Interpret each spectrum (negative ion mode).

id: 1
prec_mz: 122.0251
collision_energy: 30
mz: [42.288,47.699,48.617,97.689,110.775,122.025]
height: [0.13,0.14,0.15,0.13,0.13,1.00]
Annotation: Ion formula probably C6H4NO2-. This scan alone may not settle the call. Retention 2.1 min.

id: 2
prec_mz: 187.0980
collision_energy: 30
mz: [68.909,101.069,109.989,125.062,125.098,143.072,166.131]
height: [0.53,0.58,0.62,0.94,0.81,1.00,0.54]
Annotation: Fragments: 143.072 C7H11O3-, 125.098 C8H13O-, 125.062 C7H9O2-. C9H15O4-; most likely C9H16O4 as [M-H]-. No structure assigned. The spectrum may be mixed. Retention 2.0 min.

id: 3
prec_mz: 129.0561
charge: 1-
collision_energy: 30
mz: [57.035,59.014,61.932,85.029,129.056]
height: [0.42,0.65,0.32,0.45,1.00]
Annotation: Fragments: 85.029 C4H5O2-, 59.014 C2H3O2-, 57.035 C3H5O-. C6H9O3-; most likely C6H10O3 as [M-H]-. No structure assigned. Retention 2.1 min.

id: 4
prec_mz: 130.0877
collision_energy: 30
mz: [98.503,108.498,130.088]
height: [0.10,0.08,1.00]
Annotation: Composition C6H12NO2-; not identified further. This scan alone may not settle the call. Retention 2.1 min.

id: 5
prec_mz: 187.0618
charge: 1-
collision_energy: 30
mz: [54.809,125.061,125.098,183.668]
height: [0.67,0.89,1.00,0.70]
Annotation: Ion formula probably C8H11O5-. Some main peaks are unassigned, so the spectrum may be mixed. Retention 2.0 min.

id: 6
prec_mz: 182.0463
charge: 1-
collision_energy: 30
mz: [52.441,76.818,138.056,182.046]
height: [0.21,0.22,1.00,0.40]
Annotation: Mass differences fit CO2 to 138.056. C8H8NO4-; most likely C8H9NO4 as [M-H]-. No structure assigned. This scan alone may not settle the call. Retention 2.1 min.
Chance of each structure for C8H9NO4 [M-H]-: 0.30 Dihydroxyphenylglycine, NC(C(=O)O)c1cc(O)cc(O)c1; 0.70 none of these

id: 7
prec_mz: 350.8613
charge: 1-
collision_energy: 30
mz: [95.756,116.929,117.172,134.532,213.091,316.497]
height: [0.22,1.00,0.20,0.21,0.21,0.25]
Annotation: Reads as inorganic or metal-containing ion. This scan alone may not settle the call. Retention 2.1 min.

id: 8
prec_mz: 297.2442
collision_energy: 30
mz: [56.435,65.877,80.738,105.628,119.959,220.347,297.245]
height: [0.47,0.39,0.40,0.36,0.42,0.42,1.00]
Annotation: Composition C18H33O3-; not identified further. This scan alone may not settle the call. Some main peaks are unassigned, so the spectrum may be mixed. Retention 2.0 min.

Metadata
Instrument: Thermo Orbitrap Exploris 120
Study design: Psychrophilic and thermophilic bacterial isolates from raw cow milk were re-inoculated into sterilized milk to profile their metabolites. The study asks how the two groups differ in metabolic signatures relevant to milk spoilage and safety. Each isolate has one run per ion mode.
Method: negative ion mode
Treatment: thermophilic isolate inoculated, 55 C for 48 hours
Strain: isolate GR1
Group: thermophile
Material: sterilized milk culture
Data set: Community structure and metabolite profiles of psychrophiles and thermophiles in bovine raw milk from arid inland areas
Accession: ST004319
